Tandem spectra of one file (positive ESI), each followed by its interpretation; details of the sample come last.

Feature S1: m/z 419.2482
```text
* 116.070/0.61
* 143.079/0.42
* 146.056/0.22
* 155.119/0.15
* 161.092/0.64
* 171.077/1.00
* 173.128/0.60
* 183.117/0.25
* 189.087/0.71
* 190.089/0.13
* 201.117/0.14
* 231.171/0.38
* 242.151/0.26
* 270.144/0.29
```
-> Tentatively CC(C)CC(NC(=O)C(NC(=O)C(NC(=O)C(N)CO)C(C)O)C(C)C)C(=O)O or a related isomer (C18H34N4O7, [M+H]+). Elutes at 2.3 min.
Fragment ions: m/z 116.070 C5H10NO2+ | m/z 146.056 C4H8N3O3+ | m/z 155.119 C8H15N2O+ | m/z 161.092 C6H13N2O3+ | m/z 171.077 C7H11N2O3+ | m/z 173.128 C8H17N2O2+ | m/z 183.117 C14H15+ | m/z 189.087 C7H13N2O4+ | m/z 270.144 C12H20N3O4+
Ranked candidates for C18H34N4O7 [M+H]+: CC(C)CC(NC(=O)C(NC(=O)C(NC(=O)C(N)CO)C(C)O)C(C)C)C(=O)O 0.21 | CCC(C)C(NC(=O)C(NC(=O)C(NC(=O)C(N)CO)C(C)O)C(C)C)C(=O)O (in silico) 0.04 | not listed 0.75

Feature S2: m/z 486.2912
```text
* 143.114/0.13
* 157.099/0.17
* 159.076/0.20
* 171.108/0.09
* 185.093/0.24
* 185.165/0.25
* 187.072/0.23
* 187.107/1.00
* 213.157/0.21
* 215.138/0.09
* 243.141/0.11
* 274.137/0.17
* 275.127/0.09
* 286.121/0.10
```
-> Ion C22H40N5O7+, likely [M+H]+ of C22H39N5O7; structure open. Likely class: Polypeptides. A better scan would help confirm this. Elutes at 2.4 min.
Fragment ions: m/z 157.099 C12H13+ | m/z 159.076 C6H11N2O3+ | m/z 185.093 C8H13N2O3+ | m/z 185.165 C10H21N2O+ | m/z 187.072 C7H11N2O4+ | m/z 187.107 C8H15N2O3+ | m/z 215.138 C10H19N2O3+
Ranked candidates for C22H39N5O7 [M+H]+: CC(C)CC(NC(=O)C(N)C(C)C)C(=O)NC(CO)C(=O)N1CCCC1C(=O)NC(C)C(=O)O 0.30 | CCC(C)C(NC(=O)C(N)C(C)C)C(=O)NC(CO)C(=O)N1CCCC1C(=O)NC(C)C(=O)O (in silico) 0.05 | not listed 0.65

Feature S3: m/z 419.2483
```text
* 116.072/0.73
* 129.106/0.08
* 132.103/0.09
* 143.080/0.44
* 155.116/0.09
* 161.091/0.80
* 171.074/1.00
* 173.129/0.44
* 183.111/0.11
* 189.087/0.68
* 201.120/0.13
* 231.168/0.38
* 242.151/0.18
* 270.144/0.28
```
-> Tentatively CC(C)CC(NC(=O)C(NC(=O)C(NC(=O)C(N)CO)C(C)O)C(C)C)C(=O)O or a related isomer (C18H34N4O7, [M+H]+). Elutes at 2.5 min.
Fragment ions: m/z 116.072 C5H10NO2+ | m/z 132.103 C6H14NO2+ | m/z 143.080 C6H11N2O2+ | m/z 155.116 C8H15N2O+ | m/z 161.091 C6H13N2O3+ | m/z 171.074 C7H11N2O3+ | m/z 173.129 C8H17N2O2+ | m/z 183.111 C9H15N2O2+ | m/z 189.087 C7H13N2O4+ | m/z 231.168 C11H23N2O3+ | m/z 270.144 C12H20N3O4+
Ranked candidates for C18H34N4O7 [M+H]+: CC(C)CC(NC(=O)C(NC(=O)C(NC(=O)C(N)CO)C(C)O)C(C)C)C(=O)O 0.22 | CCC(C)C(NC(=O)C(NC(=O)C(NC(=O)C(N)CO)C(C)O)C(C)C)C(=O)O (in silico) 0.04 | not listed 0.74

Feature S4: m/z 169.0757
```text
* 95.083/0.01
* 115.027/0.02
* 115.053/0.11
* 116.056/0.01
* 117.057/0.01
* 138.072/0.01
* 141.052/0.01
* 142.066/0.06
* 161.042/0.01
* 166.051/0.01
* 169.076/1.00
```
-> Tentatively Norharman, c1ccc2c(c1)[nH]c1cnccc12 (C11H8N2, [M+H]+). Elutes at 2.5 min.
Fragment ions: m/z 115.053 C9H7+ | m/z 142.066 C10H8N+ | m/z 169.076 C11H9N2+ precursor
Ranked candidates for C11H8N2 [M+H]+: Norharman, c1ccc2c(c1)[nH]c1cnccc12 0.56 | 5-Carboline, c1ccc2c(c1)[nH]c1ccncc12 0.05 | not listed 0.39

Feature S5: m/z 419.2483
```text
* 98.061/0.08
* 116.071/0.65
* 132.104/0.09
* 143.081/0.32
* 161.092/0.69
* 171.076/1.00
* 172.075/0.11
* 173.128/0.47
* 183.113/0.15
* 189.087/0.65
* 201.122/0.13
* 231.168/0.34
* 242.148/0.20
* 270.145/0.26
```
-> Tentatively CC(C)CC(NC(=O)C(NC(=O)C(NC(=O)C(N)CO)C(C)O)C(C)C)C(=O)O or a related isomer (C18H34N4O7, [M+H]+). Elutes at 2.5 min.
Fragment ions: m/z 98.061 C5H8NO+ | m/z 116.071 C5H10NO2+ | m/z 143.081 C6H11N2O2+ | m/z 161.092 C6H13N2O3+ | m/z 171.076 C7H11N2O3+ | m/z 172.075 C11H10NO+ | m/z 173.128 C8H17N2O2+ | m/z 183.113 C9H15N2O2+ | m/z 189.087 C7H13N2O4+ | m/z 201.122 C9H17N2O3+ | m/z 231.168 C11H23N2O3+ | m/z 242.148 C11H20N3O3+ | m/z 270.145 C12H20N3O4+
Ranked candidates for C18H34N4O7 [M+H]+: CC(C)CC(NC(=O)C(NC(=O)C(NC(=O)C(N)CO)C(C)O)C(C)C)C(=O)O 0.22 | CCC(C)C(NC(=O)C(NC(=O)C(NC(=O)C(N)CO)C(C)O)C(C)C)C(=O)O (in silico) 0.04 | not listed 0.74

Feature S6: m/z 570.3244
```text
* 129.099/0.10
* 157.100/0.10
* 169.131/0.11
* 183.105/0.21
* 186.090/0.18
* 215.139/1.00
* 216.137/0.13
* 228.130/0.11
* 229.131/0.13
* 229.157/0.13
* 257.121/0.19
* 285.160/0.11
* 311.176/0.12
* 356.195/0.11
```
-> Best ion formula, uncertain: C25H44N7O8+. A better scan would help confirm this. Elutes at 2.6 min.
Fragment ions: m/z 157.100 C12H13+ | m/z 186.090 C12H12NO+ | m/z 215.139 C10H19N2O3+ | m/z 216.137 C14H18NO+ | m/z 228.130 C5H18N5O5+ | m/z 229.157 C16H21O+ | m/z 356.195 C15H26N5O5+

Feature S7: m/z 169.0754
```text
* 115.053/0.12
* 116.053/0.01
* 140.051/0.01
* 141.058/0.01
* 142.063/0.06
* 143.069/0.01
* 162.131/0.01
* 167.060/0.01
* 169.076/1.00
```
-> Tentatively Norharman, c1ccc2c(c1)[nH]c1cnccc12 (C11H8N2, [M+H]+). A better scan would help confirm this. Elutes at 2.6 min.
Fragment ions: m/z 115.053 C9H7+ | m/z 142.063 C10H8N+ | m/z 169.076 C11H9N2+ precursor
Ranked candidates for C11H8N2 [M+H]+: Norharman, c1ccc2c(c1)[nH]c1cnccc12 0.58 | Carboline, c1ccc2c(c1)[nH]c1ncccc12 0.04 | not listed 0.38

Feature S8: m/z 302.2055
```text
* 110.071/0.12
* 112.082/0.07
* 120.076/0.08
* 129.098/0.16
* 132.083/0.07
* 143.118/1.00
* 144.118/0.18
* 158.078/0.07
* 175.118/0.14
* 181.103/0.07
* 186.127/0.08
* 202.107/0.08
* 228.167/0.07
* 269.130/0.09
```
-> Ion C14H28N3O4+, likely [M+H]+ of C14H27N3O4; structure open. Elutes at 2.9 min.
Fragment ions: m/z 110.071 C5H8N3+ | m/z 120.076 C3H10N3O2+ | m/z 143.118 C7H15N2O+ | m/z 186.127 C13H16N+ | m/z 202.107 C9H16NO4+
Ranked candidates for C14H27N3O4 [M+H]+: Gly-Ile-Ile, CCC(C)C(NC(=O)C(NC(=O)CN)C(C)CC)C(=O)O 0.07 | Gly-Ile-Leu, CCC(C)C(NC(=O)CN)C(=O)NC(CC(C)C)C(=O)O 0.05 | Gly-Leu-Ile, CCC(C)C(NC(=O)C(CC(C)C)NC(=O)CN)C(=O)O 0.04 | not listed 0.84

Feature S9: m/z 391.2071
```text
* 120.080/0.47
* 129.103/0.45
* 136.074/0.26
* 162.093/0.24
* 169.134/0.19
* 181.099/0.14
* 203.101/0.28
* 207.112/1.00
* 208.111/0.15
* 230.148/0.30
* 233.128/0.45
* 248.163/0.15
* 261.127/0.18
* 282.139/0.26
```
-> Best ion formula, uncertain: C17H31N2O8+. The call may need more than this one scan. Elutes at 2.9 min.
Fragment ions: m/z 120.080 C8H10N+ | m/z 129.103 C6H13N2O+ | m/z 136.074 C8H10NO+ | m/z 162.093 C10H12NO+ | m/z 169.134 C9H17N2O+ | m/z 203.101 C8H15N2O4+ | m/z 207.112 C11H15N2O2+ | m/z 208.111 C15H14N+ | m/z 248.163 C15H22NO2+

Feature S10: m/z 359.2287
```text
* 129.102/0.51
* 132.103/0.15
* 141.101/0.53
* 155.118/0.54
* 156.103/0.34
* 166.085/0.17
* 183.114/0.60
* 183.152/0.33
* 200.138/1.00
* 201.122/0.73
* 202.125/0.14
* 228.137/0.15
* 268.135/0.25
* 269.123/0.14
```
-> Tentatively Asn-Ile-Leu, CCC(C)C(NC(=O)C(N)CC(N)=O)C(=O)NC(CC(C)C)C(=O)O or a related isomer (C16H30N4O5, [M+H]+). Likely class: Polypeptides. Elutes at 2.9 min.
Fragment ions: m/z 129.102 C6H13N2O+ | m/z 132.103 C6H14NO2+ | m/z 141.101 C7H13N2O+ | m/z 155.118 C8H15N2O+ | m/z 156.103 C8H14NO2+ | m/z 166.085 C9H12NO2+ | m/z 200.138 C9H18N3O2+ | m/z 201.122 C9H17N2O3+ | m/z 228.137 C15H18NO+

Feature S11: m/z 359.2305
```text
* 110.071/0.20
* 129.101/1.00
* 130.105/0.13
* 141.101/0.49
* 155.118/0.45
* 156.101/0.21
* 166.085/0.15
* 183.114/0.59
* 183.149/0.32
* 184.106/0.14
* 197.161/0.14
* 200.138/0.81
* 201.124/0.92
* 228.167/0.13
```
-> Tentatively Asn-Ile-Leu, CCC(C)C(NC(=O)C(N)CC(N)=O)C(=O)NC(CC(C)C)C(=O)O or a related isomer (C16H30N4O5, [M+H]+). Elutes at 2.9 min.
Fragment ions: m/z 110.071 C5H8N3+ | m/z 129.101 C6H13N2O+ | m/z 141.101 C7H13N2O+ | m/z 155.118 C8H15N2O+ | m/z 156.101 C8H14NO2+ | m/z 166.085 C9H12NO2+ | m/z 183.149 C10H19N2O+ | m/z 184.106 C8H14N3O2+ | m/z 200.138 C9H18N3O2+ | m/z 201.124 C9H17N2O3+ | m/z 228.167 C11H22N3O2+

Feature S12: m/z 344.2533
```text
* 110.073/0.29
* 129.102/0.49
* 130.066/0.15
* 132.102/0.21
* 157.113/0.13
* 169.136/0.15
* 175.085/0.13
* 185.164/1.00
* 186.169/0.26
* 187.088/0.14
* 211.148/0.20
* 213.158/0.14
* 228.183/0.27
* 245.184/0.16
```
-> Best ion formula, uncertain: C17H34N3O4+. A better scan would help confirm this. Elutes at 3.1 min.
Fragment ions: m/z 129.102 C6H13N2O+ | m/z 130.066 C9H8N+ | m/z 132.102 C6H14NO2+ | m/z 175.085 C10H11N2O+ | m/z 185.164 C10H21N2O+ | m/z 187.088 C11H11N2O+ | m/z 211.148 C16H19+ | m/z 213.158 C11H21N2O2+ | m/z 245.184 C12H25N2O3+

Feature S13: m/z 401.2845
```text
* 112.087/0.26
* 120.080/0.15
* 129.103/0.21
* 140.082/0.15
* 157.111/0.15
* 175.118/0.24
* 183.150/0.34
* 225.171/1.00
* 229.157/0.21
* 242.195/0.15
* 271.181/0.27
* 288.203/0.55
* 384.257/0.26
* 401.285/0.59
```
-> Tentatively Arg-Ile-Ile, CCC(C)C(NC(=O)C(NC(=O)C(N)CCCN=C(N)N)C(C)CC)C(=O)O or a related isomer (C18H36N6O4, [M+H]+). Likely class: Polypeptides. Elutes at 3.1 min.
Fragment ions: m/z 112.087 C5H10N3+ | m/z 120.080 C8H10N+ | m/z 129.103 C6H13N2O+ | m/z 140.082 C6H10N3O+ | m/z 175.118 C6H15N4O2+ | m/z 183.150 C10H19N2O+ | m/z 225.171 C11H21N4O+ | m/z 242.195 C11H24N5O+ | m/z 384.257 C18H34N5O4+ | m/z 401.285 C18H37N6O4+ precursor

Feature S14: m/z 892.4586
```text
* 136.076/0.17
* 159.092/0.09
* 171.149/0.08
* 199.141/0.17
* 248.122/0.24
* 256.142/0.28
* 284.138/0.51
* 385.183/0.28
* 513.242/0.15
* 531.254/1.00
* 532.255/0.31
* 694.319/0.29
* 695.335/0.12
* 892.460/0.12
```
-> [M+H]+ of C44H61N9O11; probably CC(C)C(N)C(=O)NC(C(=O)NC(Cc1ccc(O)cc1)C(=O)N1CCCC1C(=O)NC(Cc1c[nH]c2ccccc12)C(=O)NC(C(=O)NC(CCC(N)=O)C(=O)O)C(C)O)C(C)C or a near isomer. Likely class: Polypeptides. Elutes at 3.4 min.
Fragment ions: m/z 136.076 C8H10NO+ | m/z 159.092 C10H11N2+ | m/z 171.149 C9H19N2O+ | m/z 892.460 C44H62N9O11+ precursor
Ranked candidates for C44H61N9O11 [M+H]+: CC(C)C(N)C(=O)NC(C(=O)NC(Cc1ccc(O)cc1)C(=O)N1CCCC1C(=O)NC(Cc1c[nH]c2ccccc12)C(=O)NC(C(=O)NC(CCC(N)=O)C(=O)O)C(C)O)C(C)C 0.75 | not listed 0.25

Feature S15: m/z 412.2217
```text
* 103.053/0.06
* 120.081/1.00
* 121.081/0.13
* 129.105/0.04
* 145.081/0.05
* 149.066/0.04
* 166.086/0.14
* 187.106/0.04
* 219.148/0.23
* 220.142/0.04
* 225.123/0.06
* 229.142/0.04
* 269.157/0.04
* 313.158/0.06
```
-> Tentatively Phe-Val-Phe, CC(C)C(NC(=O)C(N)Cc1ccccc1)C(=O)NC(Cc1ccccc1)C(=O)O or a related isomer (C23H29N3O4, [M+H]+). Elutes at 3.6 min.
Fragment ions: m/z 103.053 C8H7+ | m/z 120.081 C8H10N+ | m/z 166.086 C9H12NO2+ | m/z 219.148 C13H19N2O+ | m/z 225.123 C11H17N2O3+ | m/z 229.142 C12H21O4+
Ranked candidates for C23H29N3O4 [M+H]+: Phe-Val-Phe, CC(C)C(NC(=O)C(N)Cc1ccccc1)C(=O)NC(Cc1ccccc1)C(=O)O 0.40 | Phe-Phe-Val, CC(C)C(NC(=O)C(Cc1ccccc1)NC(=O)C(N)Cc1ccccc1)C(=O)O 0.04 | Val-Phe-Phe, CC(C)C(N)C(=O)NC(Cc1ccccc1)C(=O)NC(Cc1ccccc1)C(=O)O 0.04 | CCCC(N)C(=O)NC(Cc1ccccc1)C(=O)NC(Cc1ccccc1)C(=O)O (in silico) 0.03 | not listed 0.49

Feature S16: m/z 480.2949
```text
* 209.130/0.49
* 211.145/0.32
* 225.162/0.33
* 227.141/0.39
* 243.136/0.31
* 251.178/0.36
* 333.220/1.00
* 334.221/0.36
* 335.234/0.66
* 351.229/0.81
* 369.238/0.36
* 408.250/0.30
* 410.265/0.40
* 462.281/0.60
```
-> Ion C26H42NO7+, likely [M+H]+ of C26H41NO7; structure open. Likely class: Steroids and steroid derivatives. Elutes at 3.9 min.
Fragment ions: m/z 209.130 C16H17+ | m/z 211.145 C16H19+ | m/z 225.162 C17H21+ | m/z 227.141 C16H19O+ | m/z 243.136 C16H19O2+ | m/z 251.178 C19H23+ | m/z 333.220 C24H29O+ | m/z 335.234 C24H31O+ | m/z 351.229 C24H31O2+ | m/z 369.238 C24H33O3+ | m/z 408.250 C26H34NO3+ | m/z 462.281 C26H40NO6+

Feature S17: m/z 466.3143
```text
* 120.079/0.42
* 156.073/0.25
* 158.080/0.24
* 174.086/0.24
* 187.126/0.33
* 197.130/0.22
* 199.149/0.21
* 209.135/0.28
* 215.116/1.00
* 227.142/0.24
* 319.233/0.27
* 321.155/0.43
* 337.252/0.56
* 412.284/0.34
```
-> Best ion formula, uncertain: C26H44NO6+. Elutes at 3.9 min.
Fragment ions: m/z 158.080 C7H12NO3+ | m/z 197.130 C15H17+ | m/z 199.149 C15H19+ | m/z 209.135 C9H21O5+ | m/z 227.142 C16H19O+ | m/z 337.252 C24H33O+ | m/z 412.284 C26H38NO3+

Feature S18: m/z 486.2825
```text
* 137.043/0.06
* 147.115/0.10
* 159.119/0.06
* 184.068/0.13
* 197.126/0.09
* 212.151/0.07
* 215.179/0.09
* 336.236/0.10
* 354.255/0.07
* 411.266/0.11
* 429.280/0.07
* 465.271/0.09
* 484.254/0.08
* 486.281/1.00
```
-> Best ion formula, uncertain: C25H44NO6S+. A better scan would help confirm this. Elutes at 4.3 min.
Fragment ions: m/z 147.115 C11H15+ | m/z 159.119 C9H19S+ | m/z 215.179 C16H23+ | m/z 486.281 C25H44NO6S+ precursor

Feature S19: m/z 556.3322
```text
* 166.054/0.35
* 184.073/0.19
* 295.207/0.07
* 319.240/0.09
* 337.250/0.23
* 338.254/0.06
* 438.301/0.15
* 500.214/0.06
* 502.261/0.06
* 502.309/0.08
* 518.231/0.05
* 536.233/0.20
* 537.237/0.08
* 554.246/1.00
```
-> Ion C29H50NO7S+, likely [M+H]+ of C29H49NO7S; structure open. Elutes at 4.4 min.

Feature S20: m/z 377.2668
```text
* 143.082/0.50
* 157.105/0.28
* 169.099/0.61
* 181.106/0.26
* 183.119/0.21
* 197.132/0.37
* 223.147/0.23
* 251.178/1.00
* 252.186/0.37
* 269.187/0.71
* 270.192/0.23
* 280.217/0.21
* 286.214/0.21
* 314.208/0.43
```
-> Best ion formula, uncertain: C23H37O4+. A better scan would help confirm this. Much of the strong signal is not assigned to this ion. Elutes at 4.4 min.

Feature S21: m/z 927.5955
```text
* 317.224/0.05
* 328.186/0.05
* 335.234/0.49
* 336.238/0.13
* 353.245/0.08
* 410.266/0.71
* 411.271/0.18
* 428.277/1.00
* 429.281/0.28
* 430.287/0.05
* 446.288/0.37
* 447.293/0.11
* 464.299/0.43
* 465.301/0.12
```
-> Best ion formula, uncertain: C52H83N2O12+. Elutes at 4.5 min.
Fragment ions: m/z 410.266 C26H36NO3+ | m/z 428.277 C26H38NO4+

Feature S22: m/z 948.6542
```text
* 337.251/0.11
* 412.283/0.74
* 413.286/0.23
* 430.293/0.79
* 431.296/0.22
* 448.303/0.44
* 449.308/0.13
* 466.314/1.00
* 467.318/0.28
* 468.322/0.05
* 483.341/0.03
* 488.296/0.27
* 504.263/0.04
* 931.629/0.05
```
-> Best ion formula, uncertain: C52H90N3O12+. This ion alone may not settle the call. Elutes at 4.6 min.
Fragment ions: m/z 931.629 C52H87N2O12+

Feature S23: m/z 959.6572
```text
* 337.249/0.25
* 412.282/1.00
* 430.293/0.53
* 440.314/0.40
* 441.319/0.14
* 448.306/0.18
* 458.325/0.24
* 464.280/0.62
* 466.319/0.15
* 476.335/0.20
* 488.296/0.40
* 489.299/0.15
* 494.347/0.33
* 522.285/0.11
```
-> Best ion formula, uncertain: C54H91N2O12+. Elutes at 4.7 min.
Fragment ions: m/z 412.282 C26H38NO3+ | m/z 430.293 C26H40NO4+ | m/z 440.314 C28H42NO3+ | m/z 448.306 C26H42NO5+ | m/z 458.325 C28H44NO4+ | m/z 466.319 C26H44NO6+ | m/z 494.347 C28H48NO6+
Ranked candidates for C27H45NO6 [2M+H]+: COC1CC2CC(O)CCC2(C)C2CC(O)C3(C)C(C(C)CCC(=O)NCC(=O)O)CCC3C12 0.13 | COC1CC2C(C(O)CC3CC(O)CCC32C)C2CCC(C(C)CCC(=O)NCC(=O)O)C12C 0.04 | COC1CCC2(C)C(C1)CC(O)C1C2CC(O)C2(C)C(C(C)CCC(=O)NCC(=O)O)CCC12 0.04 | not listed 0.79

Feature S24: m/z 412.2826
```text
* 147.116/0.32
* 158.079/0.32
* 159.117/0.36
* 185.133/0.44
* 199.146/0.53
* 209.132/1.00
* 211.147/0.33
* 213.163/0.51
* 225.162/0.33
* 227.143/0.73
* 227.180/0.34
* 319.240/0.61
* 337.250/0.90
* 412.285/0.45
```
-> Ion C26H38NO3+, likely [M+H-2H2O]+ of C26H41NO5; structure open. Likely class: Steroids and steroid derivatives. Elutes at 4.7 min.
Fragment ions: m/z 147.116 C11H15+ | m/z 158.079 C7H12NO3+ | m/z 159.117 C12H15+ | m/z 185.133 C14H17+ | m/z 199.146 C15H19+ | m/z 209.132 C16H17+ | m/z 211.147 C16H19+ | m/z 213.163 C16H21+ | m/z 225.162 C17H21+ | m/z 227.143 C16H19O+ | m/z 227.180 C17H23+ | m/z 319.240 C24H31+ | m/z 337.250 C24H33O+ | m/z 412.285 C26H38NO3+ precursor

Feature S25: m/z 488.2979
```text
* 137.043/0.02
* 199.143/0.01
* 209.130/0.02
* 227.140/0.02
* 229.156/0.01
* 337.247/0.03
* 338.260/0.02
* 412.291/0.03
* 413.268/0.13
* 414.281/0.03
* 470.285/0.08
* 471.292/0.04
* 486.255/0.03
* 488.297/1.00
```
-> Tentatively glycocholic acid, CC(CCC(=O)NCC(=O)O)C1CCC2C3C(O)CC4CC(O)CCC4(C)C3CC(O)C12C or a related isomer (C26H43NO6, [M+Na]+). Elutes at 4.8 min.
Fragment ions: m/z 137.043 C4H9O5+ | m/z 337.247 C22H34NaO+ | m/z 470.285 C26H41NNaO5+ | m/z 488.297 C26H43NNaO6+ precursor

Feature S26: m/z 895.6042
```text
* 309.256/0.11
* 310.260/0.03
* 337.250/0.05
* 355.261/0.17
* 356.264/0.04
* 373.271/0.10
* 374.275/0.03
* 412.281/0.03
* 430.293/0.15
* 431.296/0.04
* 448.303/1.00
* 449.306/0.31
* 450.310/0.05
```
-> Best ion formula, uncertain: C52H83N2O10+. Likely class: Steroids and steroid derivatives. Elutes at 4.8 min.
Fragment ions: m/z 430.293 C26H40NO4+

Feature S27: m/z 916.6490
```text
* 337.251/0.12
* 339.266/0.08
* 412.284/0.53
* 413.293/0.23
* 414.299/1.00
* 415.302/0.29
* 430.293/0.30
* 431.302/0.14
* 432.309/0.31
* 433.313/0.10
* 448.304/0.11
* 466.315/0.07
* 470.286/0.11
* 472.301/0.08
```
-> Best ion formula, uncertain: C52H90N3O10+. This ion alone may not settle the call. Elutes at 5.1 min.

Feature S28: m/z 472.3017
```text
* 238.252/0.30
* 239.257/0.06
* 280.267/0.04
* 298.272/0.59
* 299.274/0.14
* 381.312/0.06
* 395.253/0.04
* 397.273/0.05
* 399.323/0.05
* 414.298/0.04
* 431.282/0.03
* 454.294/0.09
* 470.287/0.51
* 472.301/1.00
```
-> Tentatively glycodeoxycholic acid, CC(CCC(=O)NCC(=O)O)C1CCC2C3CCC4CC(O)CCC4(C)C3CC(O)C12C or a related isomer (C26H43NO5, [M+Na]+). Likely class: Steroids and steroid derivatives. Elutes at 5.1 min.
Fragment ions: m/z 238.252 C16H32N+ | m/z 298.272 C18H36NO2+ | m/z 381.312 C25H42NaO+ | m/z 431.282 C26H39O5+ | m/z 454.294 C26H41NNaO4+ | m/z 472.301 C26H43NNaO5+ precursor
Ranked candidates for C26H43NO5 [M+Na]+: glycodeoxycholic acid, CC(CCC(=O)NCC(=O)O)C1CCC2C3CCC4CC(O)CCC4(C)C3CC(O)C12C 0.22 | Glycohyodeoxycholic acid, CC(CCC(=O)NCC(=O)O)C1CCC2C3CC(O)C4CC(O)CCC4(C)C3CCC12C 0.13 | Glycoursodeoxycholic acid, CC(CCC(=O)NCC(=O)O)C1CCC2C3C(O)CC4CC(O)CCC4(C)C3CCC12C 0.06 | CC(=O)NC1CCC2(C)C(C1)CC(O)C1C2CC(O)C2(C)C(C(C)CCC(=O)O)CCC12 0.04 | not listed 0.55

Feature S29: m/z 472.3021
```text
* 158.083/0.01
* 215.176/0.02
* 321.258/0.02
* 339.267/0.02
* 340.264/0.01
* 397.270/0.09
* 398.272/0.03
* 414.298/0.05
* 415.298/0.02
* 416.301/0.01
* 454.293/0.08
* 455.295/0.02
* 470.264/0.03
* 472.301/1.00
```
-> Tentatively glycodeoxycholic acid, CC(CCC(=O)NCC(=O)O)C1CCC2C3CCC4CC(O)CCC4(C)C3CC(O)C12C (C26H43NO5, [M+Na]+). Likely class: Steroids and steroid derivatives. Elutes at 5.1 min.
Fragment ions: m/z 397.270 C24H38NaO3+ | m/z 454.293 C26H41NNaO4+ | m/z 472.301 C26H43NNaO5+ precursor
Ranked candidates for C26H43NO5 [M+Na]+: glycodeoxycholic acid, CC(CCC(=O)NCC(=O)O)C1CCC2C3CCC4CC(O)CCC4(C)C3CC(O)C12C 0.61 | CC(CCC(=O)NCC(=O)O)C1CCC2C3C(O)CC4CCCCC4(C)C3CC(O)C12C (in silico) 0.03 | not listed 0.36

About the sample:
Source given for the study: animalia
Instrument: maXis
Preparation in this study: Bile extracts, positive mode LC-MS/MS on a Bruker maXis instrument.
Method: positive mode LC-MS/MS, maXis
Material: bile
Data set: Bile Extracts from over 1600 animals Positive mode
Keywords: Bile Acids, Animals, Bile Salts
Repository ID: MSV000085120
